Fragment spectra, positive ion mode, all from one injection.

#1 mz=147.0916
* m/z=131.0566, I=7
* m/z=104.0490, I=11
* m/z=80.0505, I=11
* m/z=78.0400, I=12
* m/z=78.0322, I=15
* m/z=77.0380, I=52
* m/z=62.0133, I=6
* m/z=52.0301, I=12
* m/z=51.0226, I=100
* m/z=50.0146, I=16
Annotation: [M+H]+ of C9H10N2, probably Dimethylbenzimidazole, Cc1cc2nc[nH]c2cc1C. (p = 0.72). It comes off at 1.6 min.
Assigned peaks: 51.0226 C4H3+ (C5H8N2 lost); 77.0380 C6H5+ phenyl; 78.0322 C5H4N+ (C4H7N lost); 80.0505 C5H6N+ (C4H5N lost); 104.0490 C7H6N+ (C2H5N lost)
Structure candidates for C9H10N2 [M+H]+, most likely first: Dimethylbenzimidazole, Cc1cc2nc[nH]c2cc1C, p=72%; not listed, p=28%

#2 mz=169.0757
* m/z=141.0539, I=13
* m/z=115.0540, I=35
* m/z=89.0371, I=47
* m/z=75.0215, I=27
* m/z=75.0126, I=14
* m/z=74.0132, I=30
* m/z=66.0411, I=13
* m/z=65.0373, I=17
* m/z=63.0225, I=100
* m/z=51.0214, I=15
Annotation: [M+H]+ of C11H8N2; best candidate, uncertain: Norharman, c1ccc2c(c1)[nH]c1cnccc12. (p = 0.51). It comes off at 1.6 min.
Assigned peaks: 51.0214 C4H3+; 63.0225 C5H3+; 65.0373 C5H5+; 89.0371 C7H5+ (C4H4N2 lost); 115.0540 C9H7+ (C2H2N2 lost)
Structure candidates for C11H8N2 [M+H]+, most likely first: Norharman, c1ccc2c(c1)[nH]c1cnccc12, p=51%; C1=Cc2c[nH]c3cccc(c23)C=N1, p=4%; not listed, p=45%

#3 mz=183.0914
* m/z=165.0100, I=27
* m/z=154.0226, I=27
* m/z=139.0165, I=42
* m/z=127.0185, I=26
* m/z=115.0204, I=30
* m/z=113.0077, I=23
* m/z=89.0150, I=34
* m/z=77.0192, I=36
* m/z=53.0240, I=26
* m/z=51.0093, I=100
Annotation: Composition C12H11N2+; not identified further. This scan alone may not settle the call. Much of the strong signal is not assigned to this ion. It comes off at 1.7 min.

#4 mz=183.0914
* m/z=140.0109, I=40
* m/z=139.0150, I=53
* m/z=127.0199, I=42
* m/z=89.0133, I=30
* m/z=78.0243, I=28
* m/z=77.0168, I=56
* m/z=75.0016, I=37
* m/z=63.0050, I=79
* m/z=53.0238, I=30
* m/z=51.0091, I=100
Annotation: Composition C12H11N2+; not identified further. This scan alone may not settle the call. Much of the strong signal is not assigned to this ion. It comes off at 1.7 min.

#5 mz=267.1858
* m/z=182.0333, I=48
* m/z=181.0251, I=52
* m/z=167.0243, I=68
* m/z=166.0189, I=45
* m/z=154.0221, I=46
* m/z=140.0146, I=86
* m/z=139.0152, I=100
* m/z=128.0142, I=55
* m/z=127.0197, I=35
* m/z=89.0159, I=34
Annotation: Best ion formula, uncertain: C18H23N2+. This scan alone may not settle the call. Much of the strong signal is not assigned to this ion. It comes off at 1.7 min.

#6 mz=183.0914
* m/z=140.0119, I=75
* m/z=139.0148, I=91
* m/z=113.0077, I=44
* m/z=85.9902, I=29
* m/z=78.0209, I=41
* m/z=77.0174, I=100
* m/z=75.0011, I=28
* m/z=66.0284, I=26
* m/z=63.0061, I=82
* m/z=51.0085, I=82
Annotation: Composition C12H11N2+; not identified further. This scan alone may not settle the call. Much of the strong signal is not assigned to this ion. It comes off at 1.7 min.

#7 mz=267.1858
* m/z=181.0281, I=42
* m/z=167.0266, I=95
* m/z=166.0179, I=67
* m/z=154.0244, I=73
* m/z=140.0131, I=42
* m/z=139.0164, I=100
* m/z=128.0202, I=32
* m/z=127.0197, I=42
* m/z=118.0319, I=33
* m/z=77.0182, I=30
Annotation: Best ion formula, uncertain: C18H23N2+. This scan alone may not settle the call. Much of the strong signal is not assigned to this ion. It comes off at 1.7 min.

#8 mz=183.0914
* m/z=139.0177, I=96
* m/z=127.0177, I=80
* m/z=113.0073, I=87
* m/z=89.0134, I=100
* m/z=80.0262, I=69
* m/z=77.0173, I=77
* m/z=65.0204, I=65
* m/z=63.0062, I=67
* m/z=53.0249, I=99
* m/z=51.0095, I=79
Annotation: Composition C12H11N2+; not identified further. This scan alone may not settle the call. Much of the strong signal is not assigned to this ion. It comes off at 1.7 min.

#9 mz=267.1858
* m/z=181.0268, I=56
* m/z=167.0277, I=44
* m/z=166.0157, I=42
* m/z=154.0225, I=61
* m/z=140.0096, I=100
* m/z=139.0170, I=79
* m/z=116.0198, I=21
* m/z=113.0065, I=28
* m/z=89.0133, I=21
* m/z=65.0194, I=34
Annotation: Best ion formula, uncertain: C18H23N2+. This scan alone may not settle the call. Much of the strong signal is not assigned to this ion. It comes off at 1.7 min.

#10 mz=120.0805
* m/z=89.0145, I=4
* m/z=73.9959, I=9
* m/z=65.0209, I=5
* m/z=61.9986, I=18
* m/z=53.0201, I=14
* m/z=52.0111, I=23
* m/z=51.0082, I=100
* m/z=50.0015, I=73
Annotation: Composition C8H10N+; not identified further. This scan alone may not settle the call. Much of the strong signal is not assigned to this ion. It comes off at 1.7 min.

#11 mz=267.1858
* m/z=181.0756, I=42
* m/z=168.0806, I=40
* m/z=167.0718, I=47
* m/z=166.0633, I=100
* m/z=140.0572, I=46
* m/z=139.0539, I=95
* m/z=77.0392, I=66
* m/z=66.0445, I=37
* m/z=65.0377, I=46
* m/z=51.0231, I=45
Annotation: Composition C18H23N2+; not identified further. This scan alone may not settle the call. (p = 0.95). It comes off at 1.8 min.
Assigned peaks: 51.0231 C4H3+; 65.0377 C5H5+; 77.0392 C6H5+; 139.0539 C11H7+; 166.0633 C12H8N+; 168.0806 C12H10N+ (C6H13N lost); 181.0756 C12H9N2+ (C6H14 lost)

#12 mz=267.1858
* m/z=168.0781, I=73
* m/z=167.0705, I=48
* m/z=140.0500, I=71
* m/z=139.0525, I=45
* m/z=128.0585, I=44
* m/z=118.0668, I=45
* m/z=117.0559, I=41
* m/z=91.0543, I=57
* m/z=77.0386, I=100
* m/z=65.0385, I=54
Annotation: Composition C18H23N2+; not identified further. This scan alone may not settle the call. (p = 0.97). It comes off at 1.8 min.
Assigned peaks: 65.0385 C5H5+; 77.0386 C6H5+; 91.0543 C7H7+; 139.0525 C11H7+; 140.0500 C10H6N+

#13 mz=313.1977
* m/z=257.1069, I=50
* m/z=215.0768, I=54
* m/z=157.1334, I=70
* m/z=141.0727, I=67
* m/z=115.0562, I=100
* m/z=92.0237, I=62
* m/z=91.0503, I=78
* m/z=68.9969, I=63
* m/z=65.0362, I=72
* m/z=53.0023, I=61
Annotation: No confident formula. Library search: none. It comes off at 1.8 min.

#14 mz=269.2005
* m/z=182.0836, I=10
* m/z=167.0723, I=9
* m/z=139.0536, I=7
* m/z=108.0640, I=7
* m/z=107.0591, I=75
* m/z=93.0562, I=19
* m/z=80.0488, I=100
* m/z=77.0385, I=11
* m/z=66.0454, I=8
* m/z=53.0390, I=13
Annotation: [M+H]+ of C18H24N2, probably 6PPD, CC(C)CC(C)Nc1ccc(Nc2ccccc2)cc1. Class: Organonitrogen compounds. (p = 0.88). It comes off at 1.8 min.
Assigned peaks: 53.0390 C4H5+; 77.0385 C6H5+ phenyl; 80.0488 C5H6N+; 107.0591 C6H7N2+; 139.0536 C11H7+
Structure candidates for C18H24N2 [M+H]+, most likely first: 6PPD, CC(C)CC(C)Nc1ccc(Nc2ccccc2)cc1, p=88%; 4-N-hexan-2-yl-1-N-phenylbenzene-1,4-diamine, CCCCC(C)Nc1ccc(Nc2ccccc2)cc1, p=4%; not listed, p=8%

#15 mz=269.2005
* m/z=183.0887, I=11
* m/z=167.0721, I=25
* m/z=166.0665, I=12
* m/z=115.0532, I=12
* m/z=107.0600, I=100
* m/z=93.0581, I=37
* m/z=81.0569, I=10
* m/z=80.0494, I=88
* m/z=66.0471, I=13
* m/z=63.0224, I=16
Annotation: [M+H]+ of C18H24N2, probably 6PPD, CC(C)CC(C)Nc1ccc(Nc2ccccc2)cc1. Class: Organonitrogen compounds. (p = 0.87). It comes off at 1.8 min.
Assigned peaks: 63.0224 C5H3+; 80.0494 C5H6N+; 107.0600 C6H7N2+; 115.0532 C9H7+
Structure candidates for C18H24N2 [M+H]+, most likely first: 6PPD, CC(C)CC(C)Nc1ccc(Nc2ccccc2)cc1, p=87%; 4-N-hexan-2-yl-1-N-phenylbenzene-1,4-diamine, CCCCC(C)Nc1ccc(Nc2ccccc2)cc1, p=4%; not listed, p=9%

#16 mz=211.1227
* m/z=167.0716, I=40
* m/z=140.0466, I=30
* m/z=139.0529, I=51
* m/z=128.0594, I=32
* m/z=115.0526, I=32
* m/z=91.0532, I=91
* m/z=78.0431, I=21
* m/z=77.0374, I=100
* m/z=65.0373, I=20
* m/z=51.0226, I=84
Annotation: Likely formula C14H14N2 ([M+H]+, ion C14H15N2+). (p = 0.87). It comes off at 1.8 min.
Assigned peaks: 51.0226 C4H3+; 65.0373 C5H5+; 77.0374 C6H5+; 91.0532 C7H7+; 115.0526 C9H7+ (C5H8N2 lost); 139.0529 C11H7+ (C3H8N2 lost)
Structure candidates for C14H14N2 [M+H]+, most likely first: N,N-diphenylaziridin-1-amine, c1ccc(N(c2ccccc2)N2CC2)cc1, p=7%; 2-ethenyl-1,1-diphenylhydrazine, C=CNN(c1ccccc1)c1ccccc1, p=5%; not listed, p=88%

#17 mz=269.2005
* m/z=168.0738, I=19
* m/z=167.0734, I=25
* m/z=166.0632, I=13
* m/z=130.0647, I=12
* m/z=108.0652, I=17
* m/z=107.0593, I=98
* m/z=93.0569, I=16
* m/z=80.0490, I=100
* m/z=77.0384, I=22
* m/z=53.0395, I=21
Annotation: [M+H]+ of C18H24N2, probably 6PPD, CC(C)CC(C)Nc1ccc(Nc2ccccc2)cc1. Class: Organonitrogen compounds. (p = 0.88). It comes off at 1.8 min.
Assigned peaks: 53.0395 C4H5+; 77.0384 C6H5+ phenyl; 80.0490 C5H6N+; 107.0593 C6H7N2+; 130.0647 C9H8N+
Structure candidates for C18H24N2 [M+H]+, most likely first: 6PPD, CC(C)CC(C)Nc1ccc(Nc2ccccc2)cc1, p=88%; 4-N-hexan-2-yl-1-N-phenylbenzene-1,4-diamine, CCCCC(C)Nc1ccc(Nc2ccccc2)cc1, p=4%; not listed, p=8%

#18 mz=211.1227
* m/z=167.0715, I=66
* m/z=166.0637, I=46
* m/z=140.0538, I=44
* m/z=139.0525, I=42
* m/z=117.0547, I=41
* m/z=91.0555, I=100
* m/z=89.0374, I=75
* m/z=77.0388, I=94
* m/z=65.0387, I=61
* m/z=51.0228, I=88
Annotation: Likely formula C14H14N2 ([M+H]+, ion C14H15N2+). (p = 0.88). It comes off at 1.8 min.
Assigned peaks: 51.0228 C4H3+; 65.0387 C5H5+; 77.0388 C6H5+; 89.0374 C7H5+; 91.0555 C7H7+; 139.0525 C11H7+ (C3H8N2 lost); 166.0637 C12H8N+ (C2H7N lost)
Structure candidates for C14H14N2 [M+H]+, most likely first: N,N-diphenylaziridin-1-amine, c1ccc(N(c2ccccc2)N2CC2)cc1, p=7%; 2-ethenyl-1,1-diphenylhydrazine, C=CNN(c1ccccc1)c1ccccc1, p=5%; not listed, p=88%

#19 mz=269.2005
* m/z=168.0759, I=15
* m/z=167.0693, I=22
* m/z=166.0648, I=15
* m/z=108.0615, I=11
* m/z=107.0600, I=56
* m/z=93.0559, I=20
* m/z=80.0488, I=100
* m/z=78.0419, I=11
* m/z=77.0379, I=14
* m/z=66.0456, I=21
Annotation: [M+H]+ of C18H24N2, probably 6PPD, CC(C)CC(C)Nc1ccc(Nc2ccccc2)cc1. Class: Organonitrogen compounds. (p = 0.87). It comes off at 1.8 min.
Assigned peaks: 77.0379 C6H5+ phenyl; 80.0488 C5H6N+; 107.0600 C6H7N2+
Structure candidates for C18H24N2 [M+H]+, most likely first: 6PPD, CC(C)CC(C)Nc1ccc(Nc2ccccc2)cc1, p=87%; 4-N-hexan-2-yl-1-N-phenylbenzene-1,4-diamine, CCCCC(C)Nc1ccc(Nc2ccccc2)cc1, p=4%; not listed, p=9%

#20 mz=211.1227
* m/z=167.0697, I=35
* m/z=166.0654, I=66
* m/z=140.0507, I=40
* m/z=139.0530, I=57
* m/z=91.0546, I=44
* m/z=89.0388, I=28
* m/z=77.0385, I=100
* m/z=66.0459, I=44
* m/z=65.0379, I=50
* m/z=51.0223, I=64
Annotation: Likely formula C14H14N2 ([M+H]+, ion C14H15N2+). (p = 0.88). It comes off at 1.8 min.
Assigned peaks: 51.0223 C4H3+; 65.0379 C5H5+; 77.0385 C6H5+; 89.0388 C7H5+; 91.0546 C7H7+; 139.0530 C11H7+ (C3H8N2 lost); 166.0654 C12H8N+ (C2H7N lost)
Structure candidates for C14H14N2 [M+H]+, most likely first: N,N-diphenylaziridin-1-amine, c1ccc(N(c2ccccc2)N2CC2)cc1, p=7%; 2-ethenyl-1,1-diphenylhydrazine, C=CNN(c1ccccc1)c1ccccc1, p=5%; not listed, p=88%

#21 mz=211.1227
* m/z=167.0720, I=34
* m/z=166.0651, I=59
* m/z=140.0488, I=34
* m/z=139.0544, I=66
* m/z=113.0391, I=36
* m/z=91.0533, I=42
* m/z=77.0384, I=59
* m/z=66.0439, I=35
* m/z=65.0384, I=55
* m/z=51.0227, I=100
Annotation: Likely formula C14H14N2 ([M+H]+, ion C14H15N2+). (p = 0.87). It comes off at 1.8 min.
Assigned peaks: 51.0227 C4H3+; 65.0384 C5H5+; 77.0384 C6H5+; 91.0533 C7H7+; 113.0391 C9H5+ (C5H10N2 lost); 139.0544 C11H7+ (C3H8N2 lost); 140.0488 C10H6N+ (C4H9N lost); 166.0651 C12H8N+ (C2H7N lost)
Structure candidates for C14H14N2 [M+H]+, most likely first: N,N-diphenylaziridin-1-amine, c1ccc(N(c2ccccc2)N2CC2)cc1, p=7%; 2-ethenyl-1,1-diphenylhydrazine, C=CNN(c1ccccc1)c1ccccc1, p=5%; not listed, p=88%

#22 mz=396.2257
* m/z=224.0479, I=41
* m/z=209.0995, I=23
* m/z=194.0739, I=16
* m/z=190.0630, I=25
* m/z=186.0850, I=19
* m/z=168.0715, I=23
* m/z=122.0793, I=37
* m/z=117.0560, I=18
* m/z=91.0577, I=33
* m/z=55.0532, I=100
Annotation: Fragments with one fitting formula: 122.0793 C4H12NO3+, 55.0532 C4H7+. No confident formula. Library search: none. It comes off at 1.8 min.

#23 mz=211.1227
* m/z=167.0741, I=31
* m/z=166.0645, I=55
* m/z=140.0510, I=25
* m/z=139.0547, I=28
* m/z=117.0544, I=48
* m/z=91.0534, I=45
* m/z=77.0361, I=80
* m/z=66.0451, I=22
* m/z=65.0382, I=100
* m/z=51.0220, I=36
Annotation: Likely formula C14H14N2 ([M+H]+, ion C14H15N2+). This scan alone may not settle the call. (p = 0.81). It comes off at 1.8 min.
Assigned peaks: 51.0220 C4H3+; 65.0382 C5H5+; 91.0534 C7H7+; 139.0547 C11H7+ (C3H8N2 lost); 166.0645 C12H8N+ (C2H7N lost)

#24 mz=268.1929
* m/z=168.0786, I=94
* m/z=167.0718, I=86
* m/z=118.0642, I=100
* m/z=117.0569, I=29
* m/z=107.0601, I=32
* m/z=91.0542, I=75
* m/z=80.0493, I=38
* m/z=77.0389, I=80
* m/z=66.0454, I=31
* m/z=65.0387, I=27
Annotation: Fragments with one fitting formula: 91.0542 C7H7+, 80.0493 C5H6N+, 77.0389 C6H5+, 65.0387 C5H5+. No confident formula. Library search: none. It comes off at 1.8 min.

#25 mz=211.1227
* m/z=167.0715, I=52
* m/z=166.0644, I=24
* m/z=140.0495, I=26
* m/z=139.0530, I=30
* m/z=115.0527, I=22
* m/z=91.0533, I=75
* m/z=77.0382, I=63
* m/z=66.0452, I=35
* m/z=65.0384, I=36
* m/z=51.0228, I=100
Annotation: Likely formula C14H14N2 ([M+H]+, ion C14H15N2+). (p = 0.88). It comes off at 1.8 min.
Assigned peaks: 51.0228 C4H3+; 65.0384 C5H5+; 77.0382 C6H5+; 91.0533 C7H7+; 115.0527 C9H7+ (C5H8N2 lost); 139.0530 C11H7+ (C3H8N2 lost); 140.0495 C10H6N+ (C4H9N lost); 166.0644 C12H8N+ (C2H7N lost)
Structure candidates for C14H14N2 [M+H]+, most likely first: N,N-diphenylaziridin-1-amine, c1ccc(N(c2ccccc2)N2CC2)cc1, p=7%; 2-ethenyl-1,1-diphenylhydrazine, C=CNN(c1ccccc1)c1ccccc1, p=5%; not listed, p=88%

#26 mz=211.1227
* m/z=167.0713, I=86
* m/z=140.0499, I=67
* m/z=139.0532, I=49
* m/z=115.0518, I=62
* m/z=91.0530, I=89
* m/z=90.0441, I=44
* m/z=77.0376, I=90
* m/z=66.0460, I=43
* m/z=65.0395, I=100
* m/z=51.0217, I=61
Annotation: Likely formula C14H14N2 ([M+H]+, ion C14H15N2+). (p = 0.88). It comes off at 1.9 min.
Assigned peaks: 51.0217 C4H3+; 65.0395 C5H5+; 77.0376 C6H5+; 91.0530 C7H7+; 139.0532 C11H7+ (C3H8N2 lost); 140.0499 C10H6N+ (C4H9N lost)
Structure candidates for C14H14N2 [M+H]+, most likely first: N,N-diphenylaziridin-1-amine, c1ccc(N(c2ccccc2)N2CC2)cc1, p=7%; 2-ethenyl-1,1-diphenylhydrazine, C=CNN(c1ccccc1)c1ccccc1, p=5%; not listed, p=88%

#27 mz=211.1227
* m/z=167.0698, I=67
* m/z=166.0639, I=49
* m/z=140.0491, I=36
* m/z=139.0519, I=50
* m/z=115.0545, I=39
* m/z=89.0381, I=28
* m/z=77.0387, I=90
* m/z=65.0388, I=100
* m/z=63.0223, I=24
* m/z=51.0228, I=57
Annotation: Likely formula C14H14N2 ([M+H]+, ion C14H15N2+). (p = 0.87). It comes off at 1.9 min.
Assigned peaks: 51.0228 C4H3+; 63.0223 C5H3+; 65.0388 C5H5+; 77.0387 C6H5+; 89.0381 C7H5+; 115.0545 C9H7+ (C5H8N2 lost); 140.0491 C10H6N+ (C4H9N lost); 166.0639 C12H8N+ (C2H7N lost)
Structure candidates for C14H14N2 [M+H]+, most likely first: N,N-diphenylaziridin-1-amine, c1ccc(N(c2ccccc2)N2CC2)cc1, p=7%; 2-ethenyl-1,1-diphenylhydrazine, C=CNN(c1ccccc1)c1ccccc1, p=5%; not listed, p=88%

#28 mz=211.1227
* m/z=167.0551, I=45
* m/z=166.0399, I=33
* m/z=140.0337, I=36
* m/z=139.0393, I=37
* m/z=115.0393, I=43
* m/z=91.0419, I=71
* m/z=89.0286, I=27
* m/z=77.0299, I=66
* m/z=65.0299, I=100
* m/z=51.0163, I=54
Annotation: Composition C14H15N2+; not identified further. This scan alone may not settle the call. Much of the strong signal is not assigned to this ion. It comes off at 1.9 min.

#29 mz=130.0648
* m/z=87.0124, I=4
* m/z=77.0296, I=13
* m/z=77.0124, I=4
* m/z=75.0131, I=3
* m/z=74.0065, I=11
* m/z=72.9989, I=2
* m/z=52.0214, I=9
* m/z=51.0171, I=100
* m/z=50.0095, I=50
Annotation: Best ion formula, uncertain: C9H8N+. Much of the strong signal is not assigned to this ion. It comes off at 1.9 min.

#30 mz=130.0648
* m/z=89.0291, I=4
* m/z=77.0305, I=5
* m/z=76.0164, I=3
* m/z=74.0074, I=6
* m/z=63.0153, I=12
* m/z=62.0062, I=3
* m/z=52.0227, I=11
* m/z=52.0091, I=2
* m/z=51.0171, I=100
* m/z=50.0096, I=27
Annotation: Best ion formula, uncertain: C9H8N+. Much of the strong signal is not assigned to this ion. It comes off at 1.9 min.

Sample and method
Sample origin: Antarctic bacteria
Instrument: Agilent QTOF
Medium: IMA
Treatment: lipopolysaccharide (LPS)
Title: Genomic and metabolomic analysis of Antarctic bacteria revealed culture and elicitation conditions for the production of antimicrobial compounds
